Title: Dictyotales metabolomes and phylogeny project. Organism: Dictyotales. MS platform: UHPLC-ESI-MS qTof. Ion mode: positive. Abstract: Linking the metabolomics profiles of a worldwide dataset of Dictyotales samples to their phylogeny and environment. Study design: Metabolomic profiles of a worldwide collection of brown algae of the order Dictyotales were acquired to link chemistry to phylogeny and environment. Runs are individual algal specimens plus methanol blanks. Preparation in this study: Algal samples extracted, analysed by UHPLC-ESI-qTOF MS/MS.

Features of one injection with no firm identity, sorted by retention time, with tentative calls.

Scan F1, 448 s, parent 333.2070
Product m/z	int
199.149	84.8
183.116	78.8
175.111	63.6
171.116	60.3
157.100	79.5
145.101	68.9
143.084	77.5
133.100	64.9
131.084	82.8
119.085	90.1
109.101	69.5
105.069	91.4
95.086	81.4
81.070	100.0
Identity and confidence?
Tentative composition C20H29O4+.

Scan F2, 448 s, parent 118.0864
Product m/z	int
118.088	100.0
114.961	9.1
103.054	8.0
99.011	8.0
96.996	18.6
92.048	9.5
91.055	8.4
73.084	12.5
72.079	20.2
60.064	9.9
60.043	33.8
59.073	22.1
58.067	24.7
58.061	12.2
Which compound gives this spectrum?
Precursor loses C2H4O2 to 58.067. Formula: undetermined. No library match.

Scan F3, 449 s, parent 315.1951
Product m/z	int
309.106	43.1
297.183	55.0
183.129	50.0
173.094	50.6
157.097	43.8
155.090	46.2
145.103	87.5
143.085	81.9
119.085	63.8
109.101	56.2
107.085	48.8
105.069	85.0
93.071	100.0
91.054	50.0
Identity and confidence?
Ion formula C20H27O3+; adduct and structure open. Much of the strong signal is not assigned to this ion.

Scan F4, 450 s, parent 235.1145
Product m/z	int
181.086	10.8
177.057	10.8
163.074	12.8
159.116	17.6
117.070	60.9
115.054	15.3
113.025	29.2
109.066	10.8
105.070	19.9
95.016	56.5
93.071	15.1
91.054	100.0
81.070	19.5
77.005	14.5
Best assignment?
By mass alone: 159.116 C12H15+, 117.070 C9H9+, 115.054 C9H7+, 105.070 C8H9+, 93.071 C7H9+, 91.054 C7H7+, 81.070 C6H9+. Often a marker: 91.054 (benzyl or tropylium); isomers are possible. Formula: undetermined. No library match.

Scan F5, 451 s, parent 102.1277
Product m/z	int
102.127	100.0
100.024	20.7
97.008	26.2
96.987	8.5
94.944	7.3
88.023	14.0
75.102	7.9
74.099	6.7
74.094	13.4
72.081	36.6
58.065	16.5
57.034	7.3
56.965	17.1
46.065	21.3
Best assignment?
Ion formula C6H16N+; adduct and structure open. This scan alone may not settle the call.

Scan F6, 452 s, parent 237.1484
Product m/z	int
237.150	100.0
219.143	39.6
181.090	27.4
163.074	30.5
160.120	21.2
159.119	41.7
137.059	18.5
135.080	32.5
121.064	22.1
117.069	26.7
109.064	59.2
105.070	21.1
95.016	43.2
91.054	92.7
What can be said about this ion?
C14H21O3+; most likely C14H20O3 as [M+H]+. No structure assigned. Confidence 0.77.
Assigned peaks: 91.054 C7H7+; 105.070 C8H9+; 109.064 C7H9O+; 117.069 C9H9+; 121.064 C8H9O+; 135.080 C9H11O+; 137.059 C8H9O2+; 237.150 precursor

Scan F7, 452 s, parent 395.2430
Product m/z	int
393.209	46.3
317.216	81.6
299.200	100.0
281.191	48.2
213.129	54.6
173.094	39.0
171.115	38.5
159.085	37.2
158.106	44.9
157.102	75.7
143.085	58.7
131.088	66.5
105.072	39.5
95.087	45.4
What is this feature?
Tentative composition C22H35O6+. Much of the strong signal is not assigned to this ion.

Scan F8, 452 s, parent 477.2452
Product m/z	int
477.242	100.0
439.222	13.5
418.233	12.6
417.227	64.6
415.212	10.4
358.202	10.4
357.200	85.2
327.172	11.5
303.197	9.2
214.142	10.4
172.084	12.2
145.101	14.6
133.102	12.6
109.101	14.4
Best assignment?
By mass alone: 145.101 C11H13+, 133.102 C10H13+, 109.101 C8H13+. Formula: undetermined. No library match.

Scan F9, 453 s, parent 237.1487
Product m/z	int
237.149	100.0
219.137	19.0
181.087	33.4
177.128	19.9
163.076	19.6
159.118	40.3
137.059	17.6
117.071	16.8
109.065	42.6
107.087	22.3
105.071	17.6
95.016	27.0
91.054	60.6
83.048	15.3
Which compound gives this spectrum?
C14H21O3+; most likely C14H20O3 as [M+H]+. No structure assigned. Confidence 0.78.
Assigned peaks: 91.054 C7H7+; 109.065 C7H9O+; 117.071 C9H9+; 137.059 C8H9O2+; 159.118 C12H15+ (C2H6O3 lost); 163.076 C10H11O2+ (C4H10O lost); 177.128 C12H17O+ (C2H4O2 lost); 219.137 C14H19O2+ (H2O lost); 237.149 precursor

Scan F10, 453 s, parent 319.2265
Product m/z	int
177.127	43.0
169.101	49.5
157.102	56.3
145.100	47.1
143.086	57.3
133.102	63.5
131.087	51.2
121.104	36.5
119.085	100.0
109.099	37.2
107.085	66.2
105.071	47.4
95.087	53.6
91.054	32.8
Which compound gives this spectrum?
Ion formula C20H31O3+; adduct and structure open.

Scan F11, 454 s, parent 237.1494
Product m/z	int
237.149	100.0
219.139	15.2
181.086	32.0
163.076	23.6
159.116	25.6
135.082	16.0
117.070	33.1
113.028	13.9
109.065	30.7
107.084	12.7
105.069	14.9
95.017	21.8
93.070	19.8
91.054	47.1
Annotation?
C14H21O3+; most likely C14H20O3 as [M+H]+. No structure assigned. This scan alone may not settle the call. Confidence 0.74.
Assigned peaks: 91.054 C7H7+; 93.070 C7H9+; 105.069 C8H9+; 109.065 C7H9O+; 117.070 C9H9+; 159.116 C12H15+ (C2H6O3 lost); 163.076 C10H11O2+ (C4H10O lost); 181.086 C10H13O3+ (C4H8 lost); 219.139 C14H19O2+ (H2O lost); 237.149 precursor

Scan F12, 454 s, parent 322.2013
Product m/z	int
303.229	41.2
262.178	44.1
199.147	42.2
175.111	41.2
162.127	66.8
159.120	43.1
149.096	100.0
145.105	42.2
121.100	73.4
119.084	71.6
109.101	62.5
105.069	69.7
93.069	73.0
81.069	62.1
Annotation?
Ion formula C18H28NO4+; adduct and structure open.

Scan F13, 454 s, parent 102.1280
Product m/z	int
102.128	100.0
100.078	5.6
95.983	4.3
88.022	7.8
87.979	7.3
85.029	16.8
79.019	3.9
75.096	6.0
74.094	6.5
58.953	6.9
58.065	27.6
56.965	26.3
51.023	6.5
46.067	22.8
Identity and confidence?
Ion formula C6H16N+; adduct and structure open. This scan alone may not settle the call.

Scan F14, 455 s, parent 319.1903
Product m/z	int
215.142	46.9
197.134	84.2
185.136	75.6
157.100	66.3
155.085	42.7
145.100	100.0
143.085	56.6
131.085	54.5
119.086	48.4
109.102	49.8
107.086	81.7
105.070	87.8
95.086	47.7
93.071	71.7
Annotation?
Ion formula C19H27O4+; adduct and structure open. Confidence 0.99.
Assigned peaks: 93.071 C7H9+; 95.086 C7H11+; 105.070 C8H9+; 107.086 C8H11+; 109.102 C8H13+; 119.086 C9H11+; 131.085 C10H11+; 143.085 C11H11+; 155.085 C12H11+; 157.100 C12H13+; 215.142 C15H19O+

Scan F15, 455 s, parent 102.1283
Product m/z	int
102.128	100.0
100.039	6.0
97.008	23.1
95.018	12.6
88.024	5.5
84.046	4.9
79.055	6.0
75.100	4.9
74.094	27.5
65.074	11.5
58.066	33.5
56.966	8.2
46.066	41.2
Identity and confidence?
Precursor loses C4H8 to 46.066. By mass alone: 58.066 C3H8N+, 46.066 C2H8N+. Formula: undetermined. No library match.

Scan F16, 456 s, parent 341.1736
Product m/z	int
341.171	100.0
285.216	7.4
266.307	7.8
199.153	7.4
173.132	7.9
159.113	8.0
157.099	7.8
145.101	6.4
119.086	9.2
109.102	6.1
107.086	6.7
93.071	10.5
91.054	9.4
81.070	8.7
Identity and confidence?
Ion formula C19H26NaO4+; adduct and structure open. Another ion of the same compound would help confirm this.

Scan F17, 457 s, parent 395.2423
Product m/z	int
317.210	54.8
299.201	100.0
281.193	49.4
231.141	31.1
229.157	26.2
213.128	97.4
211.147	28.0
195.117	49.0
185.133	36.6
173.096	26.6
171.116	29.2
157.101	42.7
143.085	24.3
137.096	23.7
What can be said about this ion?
C22H35O6+; most likely C22H34O6 as [M+H]+. No structure assigned. Confidence 0.82.
Assigned peaks: 137.096 C9H13O+; 143.085 C11H11+; 157.101 C12H13+; 171.116 C13H15+; 173.096 C12H13O+; 185.133 C14H17+; 195.117 C15H15+; 213.128 C15H17O+; 229.157 C16H21O+; 299.201 C20H27O2+ (C2H8O4 lost); 317.210 C20H29O3+ (C2H6O3 lost)

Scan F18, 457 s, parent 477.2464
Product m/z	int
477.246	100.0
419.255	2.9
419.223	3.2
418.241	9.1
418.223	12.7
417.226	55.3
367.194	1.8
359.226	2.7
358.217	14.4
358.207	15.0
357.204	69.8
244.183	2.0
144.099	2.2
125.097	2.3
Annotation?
Tentative composition C24H38NaO8+. This scan alone may not settle the call. Confidence 0.76.

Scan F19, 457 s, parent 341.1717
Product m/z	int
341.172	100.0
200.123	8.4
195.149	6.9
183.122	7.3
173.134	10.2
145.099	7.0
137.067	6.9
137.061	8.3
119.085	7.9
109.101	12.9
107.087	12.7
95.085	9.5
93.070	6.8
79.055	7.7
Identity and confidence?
C19H26NaO4+; most likely C19H26O4 as [M+Na]+. No structure assigned.

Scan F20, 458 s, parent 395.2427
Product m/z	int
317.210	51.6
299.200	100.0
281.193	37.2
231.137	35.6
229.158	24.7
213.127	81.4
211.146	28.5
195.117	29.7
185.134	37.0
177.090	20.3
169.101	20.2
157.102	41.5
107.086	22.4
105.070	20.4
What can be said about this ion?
C22H35O6+; most likely C22H34O6 as [M+H]+. No structure assigned. Confidence 0.82.
Assigned peaks: 105.070 C8H9+; 107.086 C8H11+; 169.101 C13H13+; 177.090 C11H13O2+; 195.117 C15H15+; 213.127 C15H17O+; 229.158 C16H21O+; 231.137 C15H19O2+; 299.200 C20H27O2+ (C2H8O4 lost); 317.210 C20H29O3+ (C2H6O3 lost)

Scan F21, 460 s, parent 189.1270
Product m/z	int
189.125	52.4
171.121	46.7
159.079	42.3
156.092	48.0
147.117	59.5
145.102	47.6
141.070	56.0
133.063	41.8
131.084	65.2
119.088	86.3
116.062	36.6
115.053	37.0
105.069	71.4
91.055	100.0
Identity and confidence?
Precursor loses C2H2O to 147.117, C4H8 to 133.063. By mass alone: 147.117 C11H15+, 145.102 C11H13+, 105.069 C8H9+. Formula: undetermined. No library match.

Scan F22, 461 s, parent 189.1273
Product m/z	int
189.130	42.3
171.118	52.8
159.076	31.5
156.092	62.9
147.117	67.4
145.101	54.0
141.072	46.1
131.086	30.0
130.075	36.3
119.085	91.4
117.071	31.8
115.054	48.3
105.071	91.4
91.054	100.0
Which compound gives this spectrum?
Ion formula C13H17O+; adduct and structure open.

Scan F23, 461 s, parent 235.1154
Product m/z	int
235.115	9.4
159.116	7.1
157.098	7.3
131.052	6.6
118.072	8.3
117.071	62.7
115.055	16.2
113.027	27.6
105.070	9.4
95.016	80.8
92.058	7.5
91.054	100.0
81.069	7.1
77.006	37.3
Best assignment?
By mass alone: 117.071 C9H9+, 115.055 C9H7+, 105.070 C8H9+, 91.054 C7H7+. Often a marker: 91.054 (benzyl or tropylium); isomers are possible. Formula: undetermined. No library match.

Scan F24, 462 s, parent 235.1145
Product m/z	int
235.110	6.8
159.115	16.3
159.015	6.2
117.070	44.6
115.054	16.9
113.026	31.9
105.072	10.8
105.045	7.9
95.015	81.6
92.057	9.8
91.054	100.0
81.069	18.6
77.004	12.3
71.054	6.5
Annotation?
By mass alone: 117.070 C9H9+, 115.054 C9H7+, 91.054 C7H7+, 81.069 C6H9+. Often a marker: 91.054 (benzyl or tropylium); isomers are possible. Formula: undetermined. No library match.

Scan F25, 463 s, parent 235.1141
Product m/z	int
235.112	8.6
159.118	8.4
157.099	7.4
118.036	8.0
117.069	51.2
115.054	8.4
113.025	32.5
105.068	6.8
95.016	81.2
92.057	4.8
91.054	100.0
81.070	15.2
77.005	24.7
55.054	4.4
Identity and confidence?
By mass alone: 117.069 C9H9+, 115.054 C9H7+, 91.054 C7H7+, 81.070 C6H9+. Often a marker: 91.054 (benzyl or tropylium); isomers are possible. Formula: undetermined. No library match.

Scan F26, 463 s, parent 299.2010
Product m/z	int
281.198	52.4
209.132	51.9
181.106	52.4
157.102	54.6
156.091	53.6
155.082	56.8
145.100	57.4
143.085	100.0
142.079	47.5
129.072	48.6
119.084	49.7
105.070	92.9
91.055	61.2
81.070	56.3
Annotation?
Ion formula C20H27O2+; adduct and structure open.

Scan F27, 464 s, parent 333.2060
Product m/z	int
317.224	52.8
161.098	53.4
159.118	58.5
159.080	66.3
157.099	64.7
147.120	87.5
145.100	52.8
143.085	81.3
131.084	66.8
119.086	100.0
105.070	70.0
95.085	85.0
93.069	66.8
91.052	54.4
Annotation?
Ion formula C20H29O4+; adduct and structure open.

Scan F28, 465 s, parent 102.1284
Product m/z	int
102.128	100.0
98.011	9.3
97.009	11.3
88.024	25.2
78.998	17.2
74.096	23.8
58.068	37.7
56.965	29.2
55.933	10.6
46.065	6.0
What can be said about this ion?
Precursor loses C4H8 to 46.065. By mass alone: 74.096 C4H12N+, 46.065 C2H8N+. Formula: undetermined. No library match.

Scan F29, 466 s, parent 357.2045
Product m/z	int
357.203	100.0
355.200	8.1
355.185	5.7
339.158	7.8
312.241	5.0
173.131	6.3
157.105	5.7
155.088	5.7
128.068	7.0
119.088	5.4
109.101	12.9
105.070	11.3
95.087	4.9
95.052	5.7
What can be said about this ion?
Tentative composition C20H30NaO4+. This scan alone may not settle the call.
